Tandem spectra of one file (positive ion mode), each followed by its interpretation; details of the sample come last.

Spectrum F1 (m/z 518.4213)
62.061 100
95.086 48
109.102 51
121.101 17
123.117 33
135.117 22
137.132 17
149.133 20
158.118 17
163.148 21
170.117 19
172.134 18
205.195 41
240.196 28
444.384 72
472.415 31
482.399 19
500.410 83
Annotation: Low-mass fragments fit 172.134 C9H18NO2+, 163.148 C12H19+, 158.118 C8H16NO2+, 149.133 C11H17+, 137.132 C10H17+, 135.117 C10H15+, 123.117 C9H15+, 109.102 C8H13+, 95.086 C7H11+. Formula: undetermined. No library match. RT = 7.3 min

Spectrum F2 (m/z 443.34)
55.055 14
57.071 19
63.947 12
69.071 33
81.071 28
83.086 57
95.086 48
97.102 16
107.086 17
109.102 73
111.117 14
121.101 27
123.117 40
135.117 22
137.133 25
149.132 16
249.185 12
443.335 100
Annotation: Low-mass fragments fit 149.132 C11H17+, 137.133 C10H17+, 135.117 C10H15+, 123.117 C9H15+, 111.117 C8H15+, 109.102 C8H13+, 107.086 C8H11+, 97.102 C7H13+, 95.086 C7H11+, 83.086 C6H11+, 81.071 C6H9+. Formula: undetermined. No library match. RT = 7.0 min

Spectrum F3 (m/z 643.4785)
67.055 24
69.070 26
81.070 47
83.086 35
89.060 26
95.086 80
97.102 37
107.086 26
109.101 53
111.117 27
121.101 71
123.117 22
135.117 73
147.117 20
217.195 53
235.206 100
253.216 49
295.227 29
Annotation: Low-mass fragments fit 147.117 C11H15+, 135.117 C10H15+, 123.117 C9H15+, 111.117 C8H15+, 109.101 C8H13+, 107.086 C8H11+, 97.102 C7H13+, 95.086 C7H11+, 89.060 C4H9O2+, 83.086 C6H11+, 81.070 C6H9+, 69.070 C5H9+, 67.055 C5H7+. Often a marker: 89.060 (polyethylene glycol unit); isomers are possible. Formula: undetermined. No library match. RT = 7.2 min

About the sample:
Organism or sample type: Euphorbiaceae
Acquired on: Q-Exactive Plus
Preparation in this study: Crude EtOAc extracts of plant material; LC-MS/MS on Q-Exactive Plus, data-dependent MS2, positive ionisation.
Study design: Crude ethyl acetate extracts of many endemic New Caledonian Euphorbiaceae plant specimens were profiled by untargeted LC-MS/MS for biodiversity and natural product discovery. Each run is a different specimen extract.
Setting: New Caledonia
Material: plant crude extract
Extract: ethyl acetate
Method: Q-Exactive Plus, ddMS2, positive mode
Project: New Caledonian Euphorbiaceae part2
